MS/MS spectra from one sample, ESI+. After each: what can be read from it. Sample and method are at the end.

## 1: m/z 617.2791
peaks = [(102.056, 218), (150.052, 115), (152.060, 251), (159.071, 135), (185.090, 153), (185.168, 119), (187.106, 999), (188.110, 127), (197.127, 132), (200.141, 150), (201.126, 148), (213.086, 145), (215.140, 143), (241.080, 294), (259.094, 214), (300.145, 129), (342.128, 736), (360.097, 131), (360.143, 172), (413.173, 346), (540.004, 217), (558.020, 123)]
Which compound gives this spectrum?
Best ion formula, uncertain: C25H41N6O12+. This ion alone may not settle the call. Retention time: 154 s.
Assigned peaks: 215.140 C10H19N2O3+; 201.126 C9H17N2O3+; 200.141 C9H18N3O2+; 197.127 C5H17N4O4+; 150.052 C3H8N3O4+; 102.056 C4H8NO2+

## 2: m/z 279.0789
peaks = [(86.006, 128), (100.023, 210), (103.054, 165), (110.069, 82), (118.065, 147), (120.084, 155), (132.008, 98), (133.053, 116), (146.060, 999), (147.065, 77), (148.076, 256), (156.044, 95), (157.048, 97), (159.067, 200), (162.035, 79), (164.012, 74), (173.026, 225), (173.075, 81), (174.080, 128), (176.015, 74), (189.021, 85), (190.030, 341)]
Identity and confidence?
[M+H]+ of C13H14N2O3S; best candidate, uncertain: O=C(O)C1CSC(Cc2c[nH]c3ccc(O)cc23)N1. Class: Carboxylic acids and derivatives. This scan alone may not settle the call. Retention time: 159 s.
Assigned peaks: 173.026 C7H9O3S+; 156.044 C10H6NO+; 148.076 C9H10NO+; 146.060 C9H8NO+; 118.065 C8H8N+; 103.054 C8H7+; 100.023 C4H6NS+; 86.006 C3H4NS+
Chance of each structure for C13H14N2O3S [M+H]+: 0.68 O=C(O)C1CSC(Cc2c[nH]c3ccc(O)cc23)N1; 0.32 something else

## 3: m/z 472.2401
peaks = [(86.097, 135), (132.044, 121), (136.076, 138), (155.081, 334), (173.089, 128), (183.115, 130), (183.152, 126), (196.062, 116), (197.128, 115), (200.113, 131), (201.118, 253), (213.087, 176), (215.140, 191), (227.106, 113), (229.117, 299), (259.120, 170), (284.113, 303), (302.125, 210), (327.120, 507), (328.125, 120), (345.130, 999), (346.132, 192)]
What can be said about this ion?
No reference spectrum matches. No formula scored well. Small ions: 86.097 C5H12N+. Retention time: 160 s.

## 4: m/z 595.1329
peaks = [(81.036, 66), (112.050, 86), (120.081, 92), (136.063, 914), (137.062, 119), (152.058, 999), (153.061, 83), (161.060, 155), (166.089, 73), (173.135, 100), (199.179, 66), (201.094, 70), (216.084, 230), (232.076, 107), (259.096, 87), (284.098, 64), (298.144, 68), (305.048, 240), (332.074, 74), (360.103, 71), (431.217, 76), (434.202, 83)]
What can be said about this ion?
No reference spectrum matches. No formula scored well. Small ions: 81.036 C5H5O+. Retention time: 162 s.

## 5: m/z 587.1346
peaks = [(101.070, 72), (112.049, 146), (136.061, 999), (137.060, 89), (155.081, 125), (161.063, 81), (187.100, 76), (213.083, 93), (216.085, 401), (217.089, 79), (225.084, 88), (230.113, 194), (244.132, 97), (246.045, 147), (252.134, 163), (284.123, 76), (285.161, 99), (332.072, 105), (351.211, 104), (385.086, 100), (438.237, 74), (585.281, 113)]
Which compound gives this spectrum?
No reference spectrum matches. No formula scored well. Small ions: 112.049 C4H6N3O+, 101.070 C4H9N2O+. Retention time: 162 s.

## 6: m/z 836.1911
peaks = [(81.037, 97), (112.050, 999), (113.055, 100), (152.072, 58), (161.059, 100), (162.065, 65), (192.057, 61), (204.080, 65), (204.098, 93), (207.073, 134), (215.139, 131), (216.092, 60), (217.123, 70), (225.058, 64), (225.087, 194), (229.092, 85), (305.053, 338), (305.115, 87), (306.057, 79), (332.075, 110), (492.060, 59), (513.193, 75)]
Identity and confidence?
Best ion formula, uncertain: C29H40N7O18P2+. Retention time: 163 s.
Assigned peaks: 112.050 C4H6N3O+
Chance of each structure for C29H39N7O18P2 [M+H]+: 0.40 Cc1cn(C2CC(OP(=O)(O)OCC3OC(n4cc(C)c(=O)[nH]c4=O)CC3OP(=O)(O)OCC3OC(n4ccc(N)nc4=O)CC3O)C(CO)O2)c(=O)[nH]c1=O; 0.14 Cc1cn(C2CC(O)C(COP(=O)(O)OC3CC(n4ccc(N)nc4=O)OC3COP(=O)(O)OC3CC(n4cc(C)c(=O)[nH]c4=O)OC3CO)O2)c(=O)[nH]c1=O; 0.05 Cc1cn(C2CC(O)C(COP(=O)(O)OC3CC(n4ccc(NP(=O)(O)OC5CC(n6cc(C)c(=O)[nH]c6=O)OC5CO)nc4=O)OC3CO)O2)c(=O)[nH]c1=O; 0.41 something else

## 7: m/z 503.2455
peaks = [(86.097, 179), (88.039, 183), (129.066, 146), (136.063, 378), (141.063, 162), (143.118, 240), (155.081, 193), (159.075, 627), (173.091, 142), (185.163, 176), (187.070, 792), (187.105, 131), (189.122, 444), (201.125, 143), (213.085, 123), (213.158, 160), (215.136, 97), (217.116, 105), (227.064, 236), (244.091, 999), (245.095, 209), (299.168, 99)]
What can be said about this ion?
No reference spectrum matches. No formula scored well. Small ions: 88.039 C3H6NO2+, 86.097 C5H12N+. Retention time: 165 s.

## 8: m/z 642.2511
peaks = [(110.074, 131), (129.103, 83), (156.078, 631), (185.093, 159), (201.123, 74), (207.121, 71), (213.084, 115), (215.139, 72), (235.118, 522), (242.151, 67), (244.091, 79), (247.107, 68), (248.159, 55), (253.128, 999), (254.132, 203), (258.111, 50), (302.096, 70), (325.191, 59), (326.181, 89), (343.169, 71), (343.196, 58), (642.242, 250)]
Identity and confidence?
C29H36N7O10+; most likely C29H35N7O10 as [M+H]+. No structure assigned. Class: Polypeptides. This scan alone may not settle the call. Retention time: 165 s.
Assigned peaks: 248.159 C10H22N3O4+; 242.151 C11H20N3O3+; 215.139 C10H19N2O3+; 213.084 C4H13N4O6+; 201.123 C9H17N2O3+; 185.093 C8H13N2O3+; 156.078 C6H10N3O2+; 129.103 C6H13N2O+
Chance of each structure for C29H35N7O10 [M+H]+: 0.20 O=C(O)CC(NC(=O)C(Cc1ccc(O)cc1)NC(=O)C1CCC(=O)N1)C(=O)N1CCCC1C(=O)NC(Cc1cnc[nH]1)C(=O)O (in silico); 0.80 something else

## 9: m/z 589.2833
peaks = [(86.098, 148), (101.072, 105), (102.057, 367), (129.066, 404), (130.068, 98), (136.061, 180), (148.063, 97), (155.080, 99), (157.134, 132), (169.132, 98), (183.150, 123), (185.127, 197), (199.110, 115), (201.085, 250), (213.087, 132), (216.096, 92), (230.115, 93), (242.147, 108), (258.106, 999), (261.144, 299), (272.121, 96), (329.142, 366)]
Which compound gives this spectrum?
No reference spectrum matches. No formula scored well. Small ions: 102.057 C4H8NO2+, 101.072 C4H9N2O+, 86.098 C5H12N+. Retention time: 167 s.

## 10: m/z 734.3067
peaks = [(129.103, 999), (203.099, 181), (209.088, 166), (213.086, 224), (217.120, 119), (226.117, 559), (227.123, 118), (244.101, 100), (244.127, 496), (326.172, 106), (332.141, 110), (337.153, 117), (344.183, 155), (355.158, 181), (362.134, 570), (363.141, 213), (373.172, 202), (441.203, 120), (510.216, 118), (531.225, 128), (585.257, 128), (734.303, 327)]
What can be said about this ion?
C29H48N7O13S+; most likely C29H47N7O13S as [M+H]+. No structure assigned. This scan alone may not settle the call. Retention time: 168 s.
Assigned peaks: 734.303 precursor; 244.127 C5H18N5O6+; 129.103 C6H13N2O+

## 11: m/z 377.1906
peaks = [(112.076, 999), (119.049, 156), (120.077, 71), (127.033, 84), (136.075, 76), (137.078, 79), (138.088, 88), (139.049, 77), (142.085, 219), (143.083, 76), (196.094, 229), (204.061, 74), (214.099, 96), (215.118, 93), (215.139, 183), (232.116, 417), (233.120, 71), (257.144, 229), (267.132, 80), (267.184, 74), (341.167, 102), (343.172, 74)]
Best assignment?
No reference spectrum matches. No formula scored well. Mass differences fit C6H10O5 to 215.139. Retention time: 170 s.

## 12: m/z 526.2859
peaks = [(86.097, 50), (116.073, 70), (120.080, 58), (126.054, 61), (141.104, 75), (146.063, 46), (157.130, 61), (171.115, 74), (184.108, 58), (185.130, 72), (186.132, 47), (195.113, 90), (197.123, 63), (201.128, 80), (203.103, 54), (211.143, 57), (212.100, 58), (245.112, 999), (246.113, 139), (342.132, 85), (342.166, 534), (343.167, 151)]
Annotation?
Best ion formula, uncertain: C24H40N5O8+. Retention time: 173 s.
Assigned peaks: 342.132 C14H20N3O7+; 203.103 C8H15N2O4+; 201.128 C14H17O+; 197.123 C5H17N4O4+; 195.113 C10H15N2O2+; 185.130 C9H17N2O2+; 184.108 C8H14N3O2+; 171.115 C8H15N2O2+; 141.104 C7H13N2O+; 120.080 C8H10N+; 116.073 C5H10NO2+; 86.097 C5H12N+
Chance of each structure for C24H39N5O8 [M+H]+: 0.20 CCC(C)C(N)C(=O)NC(C)C(=O)N1CCCC1C(=O)N1CCCC1C(=O)NC(CCC(=O)O)C(=O)O; 0.04 CCC(C)C(NC(=O)C(C)N)C(=O)N1CCCC1C(=O)N1CCCC1C(=O)NC(CCC(=O)O)C(=O)O (in silico); 0.04 CC(C)CC(NC(=O)C(C)N)C(=O)N1CCCC1C(=O)N1CCCC1C(=O)NC(CCC(=O)O)C(=O)O (in silico); 0.72 something else

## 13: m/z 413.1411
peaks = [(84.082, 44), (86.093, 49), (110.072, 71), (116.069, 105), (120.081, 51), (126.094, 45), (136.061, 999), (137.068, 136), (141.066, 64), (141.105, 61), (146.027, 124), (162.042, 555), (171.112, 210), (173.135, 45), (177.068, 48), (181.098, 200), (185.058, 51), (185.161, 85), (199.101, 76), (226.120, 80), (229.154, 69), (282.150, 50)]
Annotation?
[M+H]+ of C15H20N6O8; best candidate, uncertain: N6-Threonylcarbamoyladenosine, CC(O)C(NC(=O)Nc1ncnc2c1ncn2C1OC(CO)C(O)C1O)C(=O)O. Class: Purine nucleosides. Retention time: 173 s.
Assigned peaks: 226.120 C10H16N3O3+; 181.098 C9H13N2O2+; 177.068 C9H9N2O2+; 141.105 C7H13N2O+; 141.066 C6H9N2O2+; 126.094 C7H12NO+; 120.081 C8H10N+; 110.072 C5H8N3+; 84.082 C5H10N+
Chance of each structure for C15H20N6O8 [M+H]+: 0.53 N6-Threonylcarbamoyladenosine, CC(O)C(NC(=O)Nc1ncnc2c1ncn2C1OC(CO)C(O)C1O)C(=O)O; 0.47 something else

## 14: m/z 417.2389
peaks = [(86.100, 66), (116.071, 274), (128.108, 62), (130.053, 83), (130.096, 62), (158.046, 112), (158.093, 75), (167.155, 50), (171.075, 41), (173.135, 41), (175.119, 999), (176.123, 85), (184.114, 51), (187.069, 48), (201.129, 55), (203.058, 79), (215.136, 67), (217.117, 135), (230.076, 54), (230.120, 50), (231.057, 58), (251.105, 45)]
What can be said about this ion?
Best ion formula, uncertain: C18H33N4O7+. This spectrum alone may not be enough to confirm it. Retention time: 184 s.
Assigned peaks: 230.076 C8H12N3O5+; 217.117 C9H17N2O4+; 201.129 C14H17O+; 184.114 C13H14N+; 175.119 C6H15N4O2+; 173.135 C13H17+; 171.075 C7H11N2O3+; 167.155 C10H19N2+; 158.093 C6H12N3O2+; 158.046 C6H8NO4+; 130.096 C5H12N3O+; 128.108 C7H14NO+; 116.071 C5H10NO2+

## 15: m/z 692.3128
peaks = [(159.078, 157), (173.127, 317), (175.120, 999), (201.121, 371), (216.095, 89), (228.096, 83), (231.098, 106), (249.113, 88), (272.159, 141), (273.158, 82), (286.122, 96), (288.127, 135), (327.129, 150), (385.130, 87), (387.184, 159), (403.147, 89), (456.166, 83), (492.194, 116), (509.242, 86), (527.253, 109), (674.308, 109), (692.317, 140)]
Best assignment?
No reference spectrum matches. No formula scored well. Mass differences fit H2O to 674.308. Retention time: 192 s.

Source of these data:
Organism or sample type: Mus musculus
Mass spectrometer: maXis
Sample metadata: extract: methanol-water (7:3); method: C18 reverse phase, ESI positive, maXis Impact HD; material: jejunum; health: healthy; background: antibiotic treated (ampicillin, vancomycin, neomycin, metronidazole); treatment: gavage of Taurocholic acid
Dataset: Antibiotic Mice All Tissue
